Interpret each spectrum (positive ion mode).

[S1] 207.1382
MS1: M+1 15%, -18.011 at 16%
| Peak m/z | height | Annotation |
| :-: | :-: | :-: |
| 91.0544 | 149 | C7H7+ |
| 109.0649 | 999 | C7H9O+ (loss of C6H10O) |
| 119.0492 | 342 | C8H7O+ (loss of C5H12O) |
| 123.0805 | 359 | C8H11O+ (loss of C5H8O) |
| 147.0442 | 358 |  |
| 147.0805 | 169 | C10H11O+ (loss of C3H8O) |
| 147.1170 | 145 | C11H15+ (loss of C2H4O2) |
| 149.0964 | 228 | C10H13O+ (loss of C3H6O) |
| 151.0755 | 305 | C9H11O2+ (loss of C4H8) |
| 161.0962 | 303 | C11H13O+ (loss of C2H6O) |
| 175.0392 | 637 |  |
| 189.0919 | 146 |  |
| 189.1274 | 241 | C13H17O+ (loss of H2O) |
| 207.1382 | 388 | C13H19O2+ (precursor) |
Annotation: C13H19O2+; most likely C13H18O2 as [M+H]+. No structure assigned. RT = 4.3 min Collision energy 30.
Ranked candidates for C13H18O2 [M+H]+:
  CC1=CCC2(O1)C(C)=CC(=O)CC2(C)C, p=8%
  3,5,5-trimethyl-4-[(E)-3-oxobut-1-enyl]cyclohex-2-en-1-one, CC(=O)C=CC1C(C)=CC(=O)CC1(C)C, p=8%
  CC1=CC2=CCC(C)(C)C2(O)CC(=O)C1, p=4%
  none of these, p=80%

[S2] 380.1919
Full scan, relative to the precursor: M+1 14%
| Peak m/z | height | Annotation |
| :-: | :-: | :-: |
| 85.0284 | 78 | C4H5O2+ |
| 95.0856 | 22 |  |
| 109.1014 | 99 | C8H13+ |
| 119.0855 | 37 |  |
| 125.0595 | 35 |  |
| 137.0963 | 352 | C9H13O+ |
| 145.0495 | 33 |  |
| 155.1067 | 280 | C9H15O2+ |
| 165.0911 | 495 | C10H13O2+ |
| 183.1015 | 264 | C10H15O3+ |
| 201.1122 | 700 | C10H17O4+ |
| 217.0432 | 498 |  |
| 218.0464 | 999 |  |
Annotation: Ion formula C16H30NO9+; adduct and structure open. RT = 4.3 min Collision energy 30.

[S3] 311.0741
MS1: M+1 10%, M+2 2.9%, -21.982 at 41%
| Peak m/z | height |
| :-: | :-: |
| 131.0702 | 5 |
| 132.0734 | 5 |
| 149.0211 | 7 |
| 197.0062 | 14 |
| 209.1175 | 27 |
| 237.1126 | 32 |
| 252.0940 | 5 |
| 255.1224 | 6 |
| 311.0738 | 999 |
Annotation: C12H16NaO8+; most likely C12H16O8 as [M+Na]+. No structure assigned. RT = 4.2 min Collision energy 30.

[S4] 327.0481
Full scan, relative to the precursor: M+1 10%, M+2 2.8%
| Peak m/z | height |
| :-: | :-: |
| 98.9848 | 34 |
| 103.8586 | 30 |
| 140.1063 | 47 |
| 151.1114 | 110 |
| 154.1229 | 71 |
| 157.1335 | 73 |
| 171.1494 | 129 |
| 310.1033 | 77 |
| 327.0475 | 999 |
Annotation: Ion formula C12H16KO8+; adduct and structure open. Another ion of the same compound would help confirm this. RT = 4.3 min Collision energy 30.

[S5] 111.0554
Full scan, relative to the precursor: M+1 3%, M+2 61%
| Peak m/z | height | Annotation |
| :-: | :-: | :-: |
| 55.0544 | 9 |  |
| 82.0526 | 269 |  |
| 83.0605 | 431 | C4H7N2+ (loss of CO) |
| 111.0554 | 999 | C5H7N2O+ (precursor) |
Annotation: [M+H]+ of C5H6N2O; best candidate, uncertain: Imidazole-4-acetaldehyde, O=CCc1c[nH]cn1. Likely class: Azoles. RT = 4.0 min Collision energy 30.
Ranked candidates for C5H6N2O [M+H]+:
  Imidazole-4-acetaldehyde, O=CCc1c[nH]cn1, p=67%
  none of these, p=33%

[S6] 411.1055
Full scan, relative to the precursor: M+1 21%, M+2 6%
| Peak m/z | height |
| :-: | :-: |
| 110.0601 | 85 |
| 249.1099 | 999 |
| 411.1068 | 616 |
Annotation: Ion formula probably C20H20NaO8+. A better scan would help confirm this. RT = 4.2 min Collision energy 30.

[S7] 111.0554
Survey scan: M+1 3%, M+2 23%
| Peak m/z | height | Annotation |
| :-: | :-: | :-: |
| 69.0450 | 11 |  |
| 82.0526 | 252 |  |
| 83.0604 | 426 | C4H7N2+ (loss of CO) |
| 111.0553 | 999 | C5H7N2O+ (precursor) |
Annotation: [M+H]+ of C5H6N2O; best candidate, uncertain: Imidazole-4-acetaldehyde, O=CCc1c[nH]cn1. Likely class: Azoles. RT = 4.1 min Collision energy 30.
Ranked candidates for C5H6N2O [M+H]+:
  Imidazole-4-acetaldehyde, O=CCc1c[nH]cn1, p=67%
  none of these, p=33%

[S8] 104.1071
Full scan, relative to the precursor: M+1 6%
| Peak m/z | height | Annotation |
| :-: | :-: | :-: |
| 58.0654 | 20 | C3H8N+ dimethyliminium |
| 60.0811 | 253 | C3H10N+ protonated trimethylamine |
| 62.9293 | 101 |  |
| 104.1071 | 999 | C5H14NO+ (precursor) |
Annotation: Likely Choline, C[N+](C)(C)CCO (C5H14NO, [M]+). Likely class: Organonitrogen compounds. RT = 4.2 min Collision energy 30.
Ranked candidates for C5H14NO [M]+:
  Choline, C[N+](C)(C)CCO, p=90%
  none of these, p=10%

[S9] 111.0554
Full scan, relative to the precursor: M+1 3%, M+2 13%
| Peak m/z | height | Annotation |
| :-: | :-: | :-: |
| 82.0527 | 244 |  |
| 83.0605 | 422 | C4H7N2+ (loss of CO) |
| 111.0554 | 999 | C5H7N2O+ (precursor) |
Annotation: Likely Imidazole-4-acetaldehyde, O=CCc1c[nH]cn1 (C5H6N2O, [M+H]+). Likely class: Azoles. RT = 4.2 min Collision energy 30.
Ranked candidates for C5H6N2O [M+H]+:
  Imidazole-4-acetaldehyde, O=CCc1c[nH]cn1, p=74%
  none of these, p=26%

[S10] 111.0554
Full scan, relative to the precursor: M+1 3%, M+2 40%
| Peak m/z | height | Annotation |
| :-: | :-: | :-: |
| 55.0545 | 8 |  |
| 56.0498 | 9 |  |
| 70.0655 | 10 |  |
| 82.0526 | 286 |  |
| 83.0605 | 390 | C4H7N2+ (loss of CO) |
| 84.0444 | 10 |  |
| 111.0554 | 999 | C5H7N2O+ (precursor) |
Annotation: [M+H]+ of C5H6N2O; best candidate, uncertain: Imidazole-4-acetaldehyde, O=CCc1c[nH]cn1. Likely class: Azoles. RT = 4.1 min Collision energy 30.
Ranked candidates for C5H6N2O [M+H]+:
  Imidazole-4-acetaldehyde, O=CCc1c[nH]cn1, p=67%
  none of these, p=33%

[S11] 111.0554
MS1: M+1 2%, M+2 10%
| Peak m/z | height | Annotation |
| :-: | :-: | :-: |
| 56.0498 | 11 |  |
| 70.0652 | 22 |  |
| 82.0526 | 266 |  |
| 83.0605 | 426 | C4H7N2+ (loss of CO) |
| 111.0554 | 999 | C5H7N2O+ (precursor) |
Annotation: [M+H]+ of C5H6N2O; best candidate, uncertain: Imidazole-4-acetaldehyde, O=CCc1c[nH]cn1. Likely class: Azoles. RT = 4.3 min Collision energy 30.
Ranked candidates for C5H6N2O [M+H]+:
  Imidazole-4-acetaldehyde, O=CCc1c[nH]cn1, p=68%
  none of these, p=32%

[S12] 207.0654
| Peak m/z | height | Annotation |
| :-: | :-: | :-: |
| 91.0543 | 162 | C7H7+ benzyl/tropylium |
| 95.0856 | 111 |  |
| 109.0649 | 194 | C7H9O+ (loss of C4H2O3) |
| 119.0493 | 492 | C8H7O+ (loss of C3H4O3) |
| 123.0804 | 132 | C8H11O+ (loss of C3O3) |
| 147.0442 | 519 | C9H7O2+ coumaroyl acylium |
| 147.1170 | 134 |  |
| 149.0962 | 145 |  |
| 151.0756 | 276 | C9H11O2+ (loss of C2O2) |
| 161.0963 | 90 |  |
| 175.0391 | 999 | C10H7O3+ (loss of CH4O) |
| 189.1276 | 207 |  |
| 192.0419 | 128 | C10H8O4+• |
| 207.0653 | 603 | C11H11O4+ (precursor) |
Annotation: Likely Sinapic acid, COc1cc(C=CC(=O)O)cc(OC)c1O (C11H12O5, [M+H-H2O]+). Likely class: Cinnamic acids and derivatives. The spectrum may be mixed. RT = 4.0 min Collision energy 30.
Ranked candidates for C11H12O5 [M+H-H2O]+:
  Sinapic acid, COc1cc(C=CC(=O)O)cc(OC)c1O, p=77%
  none of these, p=23%

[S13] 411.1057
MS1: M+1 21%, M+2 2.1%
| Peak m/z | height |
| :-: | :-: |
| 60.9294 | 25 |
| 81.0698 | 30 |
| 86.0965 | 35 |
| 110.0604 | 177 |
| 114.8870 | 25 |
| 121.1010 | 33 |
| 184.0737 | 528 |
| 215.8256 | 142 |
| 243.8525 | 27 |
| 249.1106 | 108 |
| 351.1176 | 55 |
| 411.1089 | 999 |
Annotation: Small ions: 121.1010 C9H13+, 110.0604 C6H8NO+, 86.0965 C5H12N+, 81.0698 C6H9+. RT = 4.3 min Collision energy 30.

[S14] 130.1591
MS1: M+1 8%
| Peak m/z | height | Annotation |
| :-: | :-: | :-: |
| 57.0702 | 228 | C4H9+ (loss of C4H11N) |
| 74.0965 | 262 | C4H12N+ (loss of C4H8) |
| 84.0445 | 297 |  |
| 130.1591 | 999 | C8H20N+ (precursor) |
Annotation: Ion formula C8H20N+; adduct and structure open. Likely class: Organonitrogen compounds. RT = 4.2 min Collision energy 30.

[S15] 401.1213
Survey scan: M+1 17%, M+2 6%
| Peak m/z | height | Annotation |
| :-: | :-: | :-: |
| 112.8953 | 14 |  |
| 122.9203 | 13 |  |
| 203.1094 | 31 |  |
| 220.1832 | 15 |  |
| 239.0705 | 96 | C15H11O3+ |
| 327.1652 | 13 |  |
| 401.1208 | 999 | C19H22NaO8+ (precursor) |
Annotation: C19H22NaO8+; most likely C19H22O8 as [M+Na]+. No structure assigned. A better scan would help confirm this. RT = 4.2 min Collision energy 30.
Ranked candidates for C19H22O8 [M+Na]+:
  Cc1c(OC2OC(CO)C(O)C(O)C2O)ccc2c3c(c(=O)oc12)CCC3, p=5%
  Cc1cc(OC2OC(CO)C(O)C(O)C2O)c2c3c(c(=O)oc2c1)CCC3, p=5%
  O=c1oc2cc(OC3OC(CO)C(O)C(O)C3O)ccc2c2c1CCCC2, p=3%
  none of these, p=87%

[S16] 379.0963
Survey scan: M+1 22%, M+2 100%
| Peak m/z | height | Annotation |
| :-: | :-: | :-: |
| 217.0433 | 999 | C11H9N2OS+ |
| 379.0962 | 305 | C17H19N2O6S+ (precursor) |
Annotation: Ion formula probably C17H19N2O6S+. RT = 4.3 min Collision energy 30.
Ranked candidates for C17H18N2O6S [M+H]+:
  Hydroxycamalexin-O-hexoside, OCC1OC(Oc2ccc3[nH]cc(-c4nccs4)c3c2)C(O)C(O)C1O, p=20%
  Cc1cc(-c2ccco2)c(C#N)c(=S)n1C1OC(CO)C(O)C(O)C1O, p=5%
  none of these, p=75%

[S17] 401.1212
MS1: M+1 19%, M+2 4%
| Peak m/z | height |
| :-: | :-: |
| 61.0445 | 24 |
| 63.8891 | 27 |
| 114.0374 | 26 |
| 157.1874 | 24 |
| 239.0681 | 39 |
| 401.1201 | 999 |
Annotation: Ion formula C19H22NaO8+; adduct and structure open. A better scan would help confirm this. RT = 4.1 min Collision energy 30.

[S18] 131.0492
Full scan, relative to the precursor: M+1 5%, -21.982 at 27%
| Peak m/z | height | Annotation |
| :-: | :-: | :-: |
| 103.0544 | 999 | C8H7+ (loss of CO) |
| 131.0491 | 240 | C9H7O+ (precursor) |
Annotation: C9H7O+; most likely C9H6O as [M+H]+. No structure assigned. RT = 4.2 min Collision energy 30.
Ranked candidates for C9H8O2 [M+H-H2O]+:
  Cinnamic acid, O=C(O)C=Cc1ccccc1, p=10%
  none of these, p=90%

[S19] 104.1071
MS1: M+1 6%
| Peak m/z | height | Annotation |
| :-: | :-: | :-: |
| 58.0654 | 22 | C3H8N+ dimethyliminium |
| 60.0811 | 260 | C3H10N+ protonated trimethylamine |
| 62.9293 | 146 |  |
| 104.1071 | 999 | C5H14NO+ (precursor) |
Annotation: Likely Choline, C[N+](C)(C)CCO (C5H14NO, [M]+). Likely class: Organonitrogen compounds. RT = 4.0 min Collision energy 30.
Ranked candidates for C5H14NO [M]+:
  Choline, C[N+](C)(C)CCO, p=81%
  none of these, p=19%

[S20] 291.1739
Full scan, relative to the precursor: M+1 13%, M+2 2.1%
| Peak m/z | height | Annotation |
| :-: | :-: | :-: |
| 60.0811 | 41 | C3H10N+ |
| 84.0809 | 258 | C5H10N+ |
| 85.0285 | 410 | C4H5O2+ |
| 127.0391 | 67 | C6H7O3+ |
| 128.0425 | 27 |  |
| 129.0439 | 35 |  |
| 130.1309 | 24 |  |
| 132.0842 | 999 | C6H14NS+ |
| 147.0470 | 26 |  |
| 232.1627 | 55 |  |
| 291.1747 | 228 | C13H27N2O3S+ (precursor) |
Annotation: C13H27N2O3S+; most likely C13H26N2O3S as [M+H]+. No structure assigned. Likely class: Carboxylic acids and derivatives. A better scan would help confirm this. RT = 4.3 min Collision energy 30.

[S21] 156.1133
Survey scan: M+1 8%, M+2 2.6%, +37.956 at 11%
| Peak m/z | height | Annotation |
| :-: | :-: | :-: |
| 55.0546 | 41 | C4H7+ |
| 69.0700 | 58 | C5H9+ (loss of C2H5N3O) |
| 83.0856 | 167 | C6H11+ (loss of CH3N3O) |
| 84.0809 | 137 | C5H10N+ (loss of C2H4N2O) |
| 86.0968 | 29 |  |
| 93.0699 | 38 |  |
| 95.0855 | 26 |  |
| 110.0965 | 43 |  |
| 111.0917 | 999 | C6H11N2+ (loss of CH3NO) |
| 112.0759 | 63 | C6H10NO+ (loss of CH4N2) |
| 128.1072 | 75 |  |
| 138.0915 | 24 |  |
| 139.0756 | 80 |  |
| 156.1138 | 182 | C7H14N3O+ (precursor) |
Annotation: C7H14N3O+; most likely C7H13N3O as [M+H]+. No structure assigned. Likely class: Carboxylic acids and derivatives. RT = 4.2 min Collision energy 30.

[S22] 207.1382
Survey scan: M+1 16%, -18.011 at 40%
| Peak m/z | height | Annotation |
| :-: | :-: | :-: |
| 91.0544 | 165 | C7H7+ |
| 95.0856 | 111 | C7H11+ |
| 109.0650 | 183 | C7H9O+ (loss of C6H10O) |
| 119.0493 | 468 | C8H7O+ (loss of C5H12O) |
| 123.0804 | 160 | C8H11O+ (loss of C5H8O) |
| 147.0441 | 481 |  |
| 147.1169 | 121 | C11H15+ (loss of C2H4O2) |
| 149.0962 | 117 | C10H13O+ (loss of C3H6O) |
| 151.0754 | 225 | C9H11O2+ (loss of C4H8) |
| 161.0963 | 100 | C11H13O+ (loss of C2H6O) |
| 175.0390 | 999 |  |
| 189.1274 | 182 | C13H17O+ (loss of H2O) |
| 192.0418 | 111 |  |
| 207.1384 | 317 | C13H19O2+ (precursor) |
Annotation: Ion formula C13H19O2+; adduct and structure open. RT = 4.0 min Collision energy 30.
Ranked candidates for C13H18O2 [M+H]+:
  3,5,5-trimethyl-4-[(E)-3-oxobut-1-enyl]cyclohex-2-en-1-one, CC(=O)C=CC1C(C)=CC(=O)CC1(C)C, p=8%
  4-Oxo-b-ionone, CC(=O)C=CC1=C(C)C(=O)CCC1(C)C, p=3%
  none of these, p=89%

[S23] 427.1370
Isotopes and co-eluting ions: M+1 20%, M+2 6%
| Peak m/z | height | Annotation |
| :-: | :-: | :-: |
| 77.0574 | 103 |  |
| 160.1238 | 144 |  |
| 184.0727 | 132 | C9H12O4+• |
| 265.0838 | 999 | C15H14NaO3+ |
| 265.1379 | 132 |  |
Annotation: Ion formula C21H24NaO8+; adduct and structure open. A better scan would help confirm this. RT = 4.1 min Collision energy 30.

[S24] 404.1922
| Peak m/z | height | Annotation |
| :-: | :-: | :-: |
| 85.0286 | 130 | C4H5O2+ |
| 99.0442 | 132 | C5H7O2+ |
| 131.0857 | 140 | C10H11+ |
| 133.1011 | 136 | C10H13+ |
| 147.0807 | 149 | C10H11O+ |
| 151.0754 | 957 | C9H11O2+ |
| 161.0962 | 253 | C11H13O+ |
| 163.1119 | 200 | C11H15O+ |
| 179.1069 | 192 | C11H15O2+ |
| 189.1276 | 575 | C13H17O+ |
| 207.0659 | 211 | C11H11O4+ |
| 207.1380 | 999 | C13H19O2+ |
| 225.1123 | 297 | C12H17O4+ |
| 369.1911 | 240 |  |
Annotation: C18H30NO9+; most likely C18H26O9 as [M+NH4]+. No structure assigned. The spectrum may be mixed. RT = 4.0 min Collision energy 30.

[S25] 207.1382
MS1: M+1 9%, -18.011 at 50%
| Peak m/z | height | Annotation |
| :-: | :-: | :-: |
| 91.0543 | 148 | C7H7+ |
| 95.0856 | 142 | C7H11+ |
| 109.0649 | 281 | C7H9O+ (loss of C6H10O) |
| 119.0492 | 429 | C8H7O+ (loss of C5H12O) |
| 123.0804 | 200 | C8H11O+ (loss of C5H8O) |
| 147.0442 | 500 |  |
| 147.1168 | 128 | C11H15+ (loss of C2H4O2) |
| 149.0961 | 185 | C10H13O+ (loss of C3H6O) |
| 151.0755 | 166 | C9H11O2+ (loss of C4H8) |
| 161.0961 | 149 | C11H13O+ (loss of C2H6O) |
| 175.0391 | 999 |  |
| 189.1279 | 243 | C13H17O+ (loss of H2O) |
| 192.0414 | 103 |  |
| 207.1382 | 432 | C13H19O2+ (precursor) |
Annotation: Ion formula C13H19O2+; adduct and structure open. RT = 4.1 min Collision energy 30.
Ranked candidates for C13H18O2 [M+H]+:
  3,5,5-trimethyl-4-[(E)-3-oxobut-1-enyl]cyclohex-2-en-1-one, CC(=O)C=CC1C(C)=CC(=O)CC1(C)C, p=8%
  4-Oxo-b-ionone, CC(=O)C=CC1=C(C)C(=O)CCC1(C)C, p=3%
  none of these, p=89%

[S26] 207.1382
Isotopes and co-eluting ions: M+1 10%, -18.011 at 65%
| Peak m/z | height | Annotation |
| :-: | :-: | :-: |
| 91.0543 | 235 | C7H7+ |
| 105.0700 | 153 | C8H9+ |
| 109.0649 | 423 | C7H9O+ (loss of C6H10O) |
| 119.0492 | 653 | C8H7O+ (loss of C5H12O) |
| 123.0806 | 241 | C8H11O+ (loss of C5H8O) |
| 147.0441 | 600 |  |
| 147.1170 | 212 | C11H15+ (loss of C2H4O2) |
| 149.0963 | 279 | C10H13O+ (loss of C3H6O) |
| 151.0756 | 179 | C9H11O2+ (loss of C4H8) |
| 161.0957 | 150 | C11H13O+ (loss of C2H6O) |
| 161.1323 | 165 | C12H17+ (loss of CH2O2) |
| 175.0391 | 999 |  |
| 189.1275 | 343 | C13H17O+ (loss of H2O) |
| 207.1383 | 568 | C13H19O2+ (precursor) |
Annotation: Ion formula C13H19O2+; adduct and structure open. RT = 4.2 min Collision energy 30.
Ranked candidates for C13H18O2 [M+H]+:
  3,5,5-trimethyl-4-[(E)-3-oxobut-1-enyl]cyclohex-2-en-1-one, CC(=O)C=CC1C(C)=CC(=O)CC1(C)C, p=8%
  4-Oxo-b-ionone, CC(=O)C=CC1=C(C)C(=O)CCC1(C)C, p=3%
  none of these, p=89%

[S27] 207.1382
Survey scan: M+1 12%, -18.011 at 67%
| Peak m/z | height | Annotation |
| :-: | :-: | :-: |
| 91.0543 | 182 | C7H7+ |
| 105.0699 | 143 | C8H9+ |
| 109.0649 | 794 | C7H9O+ (loss of C6H10O) |
| 119.0493 | 511 | C8H7O+ (loss of C5H12O) |
| 123.0805 | 301 | C8H11O+ (loss of C5H8O) |
| 147.0442 | 566 |  |
| 147.1168 | 245 | C11H15+ (loss of C2H4O2) |
| 149.0963 | 348 | C10H13O+ (loss of C3H6O) |
| 151.0755 | 307 | C9H11O2+ (loss of C4H8) |
| 161.0965 | 160 | C11H13O+ (loss of C2H6O) |
| 161.1326 | 183 | C12H17+ (loss of CH2O2) |
| 175.0392 | 999 |  |
| 189.1275 | 393 | C13H17O+ (loss of H2O) |
| 207.1382 | 729 | C13H19O2+ (precursor) |
Annotation: Ion formula C13H19O2+; adduct and structure open. RT = 4.2 min Collision energy 30.
Ranked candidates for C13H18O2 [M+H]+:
  3,5,5-trimethyl-4-[(E)-3-oxobut-1-enyl]cyclohex-2-en-1-one, CC(=O)C=CC1C(C)=CC(=O)CC1(C)C, p=8%
  4-Oxo-b-ionone, CC(=O)C=CC1=C(C)C(=O)CCC1(C)C, p=3%
  none of these, p=89%

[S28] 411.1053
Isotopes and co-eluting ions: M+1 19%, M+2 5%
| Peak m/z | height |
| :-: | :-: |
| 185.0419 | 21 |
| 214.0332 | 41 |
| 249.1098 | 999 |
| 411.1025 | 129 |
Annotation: Ion formula probably C20H20NaO8+. A better scan would help confirm this. RT = 4.1 min Collision energy 30.

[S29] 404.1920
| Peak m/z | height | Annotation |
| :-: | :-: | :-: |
| 99.0443 | 138 | C5H7O2+ |
| 109.0649 | 295 | C7H9O+ |
| 133.1013 | 176 | C10H13+ |
| 151.0755 | 883 | C9H11O2+ |
| 161.0962 | 284 | C11H13O+ |
| 163.1119 | 395 | C11H15O+ |
| 179.1070 | 356 | C11H15O2+ |
| 189.0915 | 196 | C12H13O2+ |
| 189.1275 | 504 | C13H17O+ |
| 207.0659 | 251 | C11H11O4+ |
| 207.1037 | 177 | C15H13N+• |
| 207.1381 | 999 | C13H19O2+ |
| 225.1124 | 303 | C12H17O4+ |
| 369.1903 | 210 |  |
Annotation: C18H30NO9+; most likely C18H26O9 as [M+NH4]+. No structure assigned. The spectrum may be mixed. RT = 4.2 min Collision energy 30.

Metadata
Source: Arabidopsis thaliana
MS platform: Thermo Q Exactive HF hybrid Orbitrap
Material: plant tissue
Method: HILIC amide, positive mode
Project: Arabidopsis Nit1 knockout metabolomics
Repository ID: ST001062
